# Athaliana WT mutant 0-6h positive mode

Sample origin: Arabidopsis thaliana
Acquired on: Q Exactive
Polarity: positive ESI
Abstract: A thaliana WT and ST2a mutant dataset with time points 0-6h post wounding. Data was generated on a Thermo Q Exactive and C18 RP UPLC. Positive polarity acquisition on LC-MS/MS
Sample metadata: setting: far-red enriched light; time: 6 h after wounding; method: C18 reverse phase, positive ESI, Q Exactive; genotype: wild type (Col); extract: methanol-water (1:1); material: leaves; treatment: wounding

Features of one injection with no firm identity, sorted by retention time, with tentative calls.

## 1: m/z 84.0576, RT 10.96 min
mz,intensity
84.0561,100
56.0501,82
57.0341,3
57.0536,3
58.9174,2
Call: Tentative composition C3H6N3+.

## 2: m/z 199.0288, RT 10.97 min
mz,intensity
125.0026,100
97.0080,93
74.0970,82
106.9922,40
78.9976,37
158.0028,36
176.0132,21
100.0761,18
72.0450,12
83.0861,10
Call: By mass alone: 72.0450 C3H6NO+. No confident formula. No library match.

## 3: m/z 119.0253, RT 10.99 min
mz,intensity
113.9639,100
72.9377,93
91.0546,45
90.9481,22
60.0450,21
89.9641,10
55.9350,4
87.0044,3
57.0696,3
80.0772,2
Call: No confident formula. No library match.

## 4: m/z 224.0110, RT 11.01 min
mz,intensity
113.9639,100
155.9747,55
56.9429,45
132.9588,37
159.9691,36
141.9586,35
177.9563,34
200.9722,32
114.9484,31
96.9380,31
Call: Likely inorganic or metal-containing ion. (p = 0.80)

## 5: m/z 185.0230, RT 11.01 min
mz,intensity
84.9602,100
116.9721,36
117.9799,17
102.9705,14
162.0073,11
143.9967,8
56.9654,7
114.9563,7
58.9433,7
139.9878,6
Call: Likely inorganic or metal-containing ion. (p = 0.80)

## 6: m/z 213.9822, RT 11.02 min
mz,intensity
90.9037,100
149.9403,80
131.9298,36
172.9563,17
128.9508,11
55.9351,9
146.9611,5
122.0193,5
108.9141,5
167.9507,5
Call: Likely inorganic or metal-containing ion. (p = 0.80)

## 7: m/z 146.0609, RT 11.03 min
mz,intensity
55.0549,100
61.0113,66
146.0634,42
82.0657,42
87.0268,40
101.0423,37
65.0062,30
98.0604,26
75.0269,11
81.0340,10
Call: Likely formula C6H11NOS ([M+H]+, ion C6H12NOS+). (p = 0.70).
Peaks:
- 55.0549: C4H7+ (loss of C2H5NOS)
- 61.0113: C2H5S+ (loss of C4H7NO)
- 65.0062: CH5OS+ (loss of C5H7N)
- 75.0269: C3H7S+ (loss of C3H5NO)
- 81.0340: C5H5O+ (loss of CH7NS)
- 82.0657: C5H8N+ (loss of CH4OS)
- 87.0268: C4H7S+ (loss of C2H5NO)
- 98.0604: C5H8NO+ (loss of CH4S)
- 101.0423: C5H9S+ (loss of CH3NO)
- 146.0634: C6H12NOS+ precursor

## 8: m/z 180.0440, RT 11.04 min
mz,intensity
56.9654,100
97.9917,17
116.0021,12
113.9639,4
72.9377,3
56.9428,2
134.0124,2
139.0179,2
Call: Likely calcium adduct ion: CaC6H10N3O+. (p = 0.77)
